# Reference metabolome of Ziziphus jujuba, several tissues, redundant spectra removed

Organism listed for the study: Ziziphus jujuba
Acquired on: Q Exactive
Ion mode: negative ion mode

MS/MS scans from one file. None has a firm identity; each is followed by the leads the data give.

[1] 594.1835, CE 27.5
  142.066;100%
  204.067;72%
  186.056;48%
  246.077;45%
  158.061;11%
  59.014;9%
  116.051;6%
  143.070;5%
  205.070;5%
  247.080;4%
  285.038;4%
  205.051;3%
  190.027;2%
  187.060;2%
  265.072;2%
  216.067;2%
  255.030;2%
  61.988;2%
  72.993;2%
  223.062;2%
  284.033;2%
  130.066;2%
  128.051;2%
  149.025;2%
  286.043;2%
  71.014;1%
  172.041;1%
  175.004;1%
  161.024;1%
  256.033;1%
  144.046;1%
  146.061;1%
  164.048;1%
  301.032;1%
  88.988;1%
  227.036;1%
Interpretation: Low-mass fragments fit 142.066 C10H8N-, 116.051 C8H6N-, 59.014 C2H3O2-. Formula: undetermined. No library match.

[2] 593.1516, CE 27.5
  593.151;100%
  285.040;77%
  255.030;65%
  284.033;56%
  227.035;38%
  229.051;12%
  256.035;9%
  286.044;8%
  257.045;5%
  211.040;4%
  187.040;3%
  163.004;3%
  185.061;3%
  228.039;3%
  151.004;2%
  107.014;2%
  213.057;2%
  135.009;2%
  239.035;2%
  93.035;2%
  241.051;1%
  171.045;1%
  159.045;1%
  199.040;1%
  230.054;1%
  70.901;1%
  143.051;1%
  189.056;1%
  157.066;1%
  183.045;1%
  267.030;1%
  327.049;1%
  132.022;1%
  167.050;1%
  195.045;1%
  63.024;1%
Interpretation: Tentatively kaempferol-3-O-rutinoside, CC1OC(OCC2OC(Oc3c(-c4ccc(O)cc4)oc4cc(O)cc(O)c4c3=O)C(O)C(O)C2O)C(O)C(O)C1O or a related isomer (C27H30O15, [M-H]-). Class: Flavonoids.
Annotated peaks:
593.151 C27H29O15- (precursor)
285.040 C15H9O6-
284.033 C15H8O6-•
257.045 C14H9O5-
229.051 C13H9O4-
227.035 C13H7O4-
211.040 C13H7O3-
187.040 C11H7O3-
Ranked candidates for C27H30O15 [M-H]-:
kaempferol-3-O-rutinoside, CC1OC(OCC2OC(Oc3c(-c4ccc(O)cc4)oc4cc(O)cc(O)c4c3=O)C(O)C(O)C2O)C(O)C(O)C1O (0.67)
Kaempferol-3-O-glucoside-3''-rhamnoside, CC1OC(OC2C(O)C(CO)OC(Oc3c(-c4ccc(O)cc4)oc4cc(O)cc(O)c4c3=O)C2O)C(O)C(O)C1O (0.03)
Kaempferol-7-O-neohesperidoside, CC1OC(OC2C(Oc3c(-c4ccc(O)cc4)oc4cc(O)cc(O)c4c3=O)OC(CO)C(O)C2O)C(O)C(O)C1O (0.03)
not listed (0.27)

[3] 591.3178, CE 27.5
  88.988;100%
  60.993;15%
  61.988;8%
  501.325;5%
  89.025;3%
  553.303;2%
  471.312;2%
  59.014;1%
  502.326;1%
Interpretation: Tentative formulas, best first: C33H43N4O6- (score 0.42, explains 96%). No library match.

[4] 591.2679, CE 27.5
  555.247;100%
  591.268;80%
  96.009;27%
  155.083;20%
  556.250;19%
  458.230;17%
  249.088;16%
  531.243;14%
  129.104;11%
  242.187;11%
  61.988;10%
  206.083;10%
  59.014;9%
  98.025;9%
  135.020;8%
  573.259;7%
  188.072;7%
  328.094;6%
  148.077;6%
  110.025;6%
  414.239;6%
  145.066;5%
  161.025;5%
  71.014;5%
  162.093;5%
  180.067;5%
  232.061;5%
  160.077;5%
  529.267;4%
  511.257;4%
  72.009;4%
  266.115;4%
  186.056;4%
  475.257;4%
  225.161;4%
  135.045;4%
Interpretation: Low-mass fragments fit 155.083 C7H11N2O2-, 129.104 C6H13N2O-, 110.025 C5H4NO2-, 98.025 C4H4NO2-, 96.009 C4H2NO2-, 71.014 C3H3O2-, 59.014 C2H3O2-. Formula: undetermined. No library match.

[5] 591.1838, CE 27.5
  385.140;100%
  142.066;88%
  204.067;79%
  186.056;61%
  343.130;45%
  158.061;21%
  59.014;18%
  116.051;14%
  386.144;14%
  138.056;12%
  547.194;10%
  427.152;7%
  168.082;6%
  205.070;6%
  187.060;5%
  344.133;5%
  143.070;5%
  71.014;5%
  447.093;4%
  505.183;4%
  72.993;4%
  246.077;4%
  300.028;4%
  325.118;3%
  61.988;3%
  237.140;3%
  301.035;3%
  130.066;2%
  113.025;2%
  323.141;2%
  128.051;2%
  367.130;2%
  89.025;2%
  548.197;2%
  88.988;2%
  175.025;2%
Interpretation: Low-mass fragments fit 142.066 C10H8N-, 138.056 C7H8NO2-, 116.051 C8H6N-, 59.014 C2H3O2-. Formula: undetermined. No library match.

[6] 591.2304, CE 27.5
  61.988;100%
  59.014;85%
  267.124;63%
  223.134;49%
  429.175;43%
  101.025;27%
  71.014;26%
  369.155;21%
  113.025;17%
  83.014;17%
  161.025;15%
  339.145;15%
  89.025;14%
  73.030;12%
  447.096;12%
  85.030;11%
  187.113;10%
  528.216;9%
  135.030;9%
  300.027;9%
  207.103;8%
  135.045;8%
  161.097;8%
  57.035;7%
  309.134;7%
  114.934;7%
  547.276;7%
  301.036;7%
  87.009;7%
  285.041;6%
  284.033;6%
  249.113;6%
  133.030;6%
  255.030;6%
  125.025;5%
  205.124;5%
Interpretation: The ion is C26H39O15-.
Annotated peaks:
369.155 C18H25O8-
339.145 C17H23O7-
309.134 C16H21O6-
301.036 C15H9O7-
285.041 C15H9O6-
267.124 C14H19O5-
249.113 C14H17O4-
223.134 C13H19O3-
207.103 C12H15O3-
205.124 C13H17O2-
187.113 C13H15O-
161.097 C11H13O-
161.025 C9H5O3-
135.045 C8H7O2-
135.030 C4H7O5-
133.030 C8H5O2-
125.025 C6H5O3-
113.025 C5H5O3-
101.025 C4H5O3-
89.025 C3H5O3-
87.009 C3H3O3-
85.030 C4H5O2-
83.014 C4H3O2-
73.030 C3H5O2-
71.014 C3H3O2-
59.014 C2H3O2-
57.035 C3H5O-

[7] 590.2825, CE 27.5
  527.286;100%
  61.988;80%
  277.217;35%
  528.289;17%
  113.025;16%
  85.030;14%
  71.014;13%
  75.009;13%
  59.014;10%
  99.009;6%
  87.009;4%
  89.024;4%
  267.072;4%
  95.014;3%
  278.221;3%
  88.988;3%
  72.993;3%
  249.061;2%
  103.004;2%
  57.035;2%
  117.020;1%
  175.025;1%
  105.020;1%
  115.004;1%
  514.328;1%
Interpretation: Ion formula probably C27H44NO13-.
Annotated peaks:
277.217 C18H29O2-
113.025 C5H5O3-
99.009 C4H3O3-
87.009 C3H3O3-
85.030 C4H5O2-
75.009 C2H3O3-
71.014 C3H3O2-
59.014 C2H3O2-

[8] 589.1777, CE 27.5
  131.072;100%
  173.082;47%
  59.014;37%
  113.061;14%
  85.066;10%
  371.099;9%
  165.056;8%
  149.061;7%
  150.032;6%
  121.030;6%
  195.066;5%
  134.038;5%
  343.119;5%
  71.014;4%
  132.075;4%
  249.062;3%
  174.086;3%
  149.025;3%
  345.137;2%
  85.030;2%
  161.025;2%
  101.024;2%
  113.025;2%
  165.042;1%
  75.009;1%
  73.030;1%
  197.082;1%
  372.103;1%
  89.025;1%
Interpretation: Tentative formulas, best first: C25H33O16- (score 0.71, explains 92%); C26H29N4O12- (score 0.12, explains 94%). If right, neutral C25H34O16, [M-H]-. Assuming C25H33O16-: assigned ions: 371.099 C16H19O10-, 343.119 C19H19O6-, 195.066 C10H11O4-, 173.082 C8H13O4-, 165.056 C9H9O3-, 149.061 C9H9O2-, 131.072 C6H11O3-, 121.030 C7H5O2-, 113.061 C6H9O2-, 85.066 C5H9O-, 59.014 C2H3O2-. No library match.

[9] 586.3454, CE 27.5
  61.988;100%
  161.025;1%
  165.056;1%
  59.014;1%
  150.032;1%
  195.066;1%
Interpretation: Formula: undetermined. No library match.

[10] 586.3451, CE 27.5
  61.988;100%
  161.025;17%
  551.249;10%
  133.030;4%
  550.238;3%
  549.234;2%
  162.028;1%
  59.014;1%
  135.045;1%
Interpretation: Tentative formulas, best first: C37H49NO3P- (score 0.78, explains 71%). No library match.

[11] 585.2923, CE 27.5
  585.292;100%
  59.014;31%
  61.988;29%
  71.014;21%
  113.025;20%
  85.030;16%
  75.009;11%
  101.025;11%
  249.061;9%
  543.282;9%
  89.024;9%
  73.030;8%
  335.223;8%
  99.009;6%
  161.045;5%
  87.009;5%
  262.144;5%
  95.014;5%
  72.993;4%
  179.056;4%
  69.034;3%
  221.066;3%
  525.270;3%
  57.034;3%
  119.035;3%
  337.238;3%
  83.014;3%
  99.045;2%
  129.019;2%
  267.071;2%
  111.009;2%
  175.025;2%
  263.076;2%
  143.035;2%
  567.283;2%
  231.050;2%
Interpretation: Mass differences fit C2H2O to 543.282. Tentative formulas, best first: C30H41N4O8- (score 0.70, explains 100%). Assuming C30H41N4O8-: peaks explained: 567.283 C30H39N4O7-, 543.282 C28H39N4O7-, 335.223 C20H31O4-, 262.144 C15H20NO3-, 249.061 C9H13O8-, 221.066 C8H13O7-, 179.056 C6H11O6-, 175.025 C6H7O6-, 161.045 C6H9O5-, 143.035 C6H7O4-, 129.019 C5H5O4-, 119.035 C4H7O4-, 113.025 C5H5O3-, 111.009 C5H3O3-, 101.025 C4H5O3-, 99.045 C5H7O2-, 99.009 C4H3O3-, 95.014 C5H3O2-, 89.024 C3H5O3-, 87.009 C3H3O3-, 85.030 C4H5O2-, 83.014 C4H3O2-, 75.009 C2H3O3-, 73.030 C3H5O2-, 72.993 C2HO3-, 71.014 C3H3O2-, 69.034 C4H5O-, 59.014 C2H3O2-, 57.034 C3H5O-. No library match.

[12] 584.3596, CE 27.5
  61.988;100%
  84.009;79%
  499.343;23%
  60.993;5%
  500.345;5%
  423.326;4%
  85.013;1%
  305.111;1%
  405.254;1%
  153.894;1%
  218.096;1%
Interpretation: Low-mass fragments fit 84.009 C3H2NO2-. Tentative formulas, best first: C34H50NO7- (score 0.34, explains 85%). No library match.

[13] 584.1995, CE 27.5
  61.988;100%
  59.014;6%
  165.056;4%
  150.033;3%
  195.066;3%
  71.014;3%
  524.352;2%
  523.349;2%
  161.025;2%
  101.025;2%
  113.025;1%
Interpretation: Low-mass fragments fit 59.014 C2H3O2-. Tentative formulas, best first: C26H34NO14- (score 0.36, explains 88%). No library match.

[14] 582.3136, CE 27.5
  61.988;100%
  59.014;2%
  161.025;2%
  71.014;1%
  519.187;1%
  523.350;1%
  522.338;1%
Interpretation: Tentative formulas, best first: C37H45NO3P- (score 0.79, explains 87%); C26H48NO13- (score 0.20, explains 81%). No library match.

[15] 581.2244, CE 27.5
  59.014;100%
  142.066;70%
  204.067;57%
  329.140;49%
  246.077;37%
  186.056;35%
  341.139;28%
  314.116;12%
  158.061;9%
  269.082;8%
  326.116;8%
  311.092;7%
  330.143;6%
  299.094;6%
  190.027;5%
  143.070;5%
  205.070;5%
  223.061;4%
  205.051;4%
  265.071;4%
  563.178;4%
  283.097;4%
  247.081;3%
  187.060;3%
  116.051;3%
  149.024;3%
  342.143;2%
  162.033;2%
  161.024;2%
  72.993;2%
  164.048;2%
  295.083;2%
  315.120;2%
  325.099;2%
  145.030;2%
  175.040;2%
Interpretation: Low-mass fragments fit 142.066 C10H8N-, 59.014 C2H3O2-. Tentative formulas, best first: C29H33N4O9- (score 0.16, explains 100%). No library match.
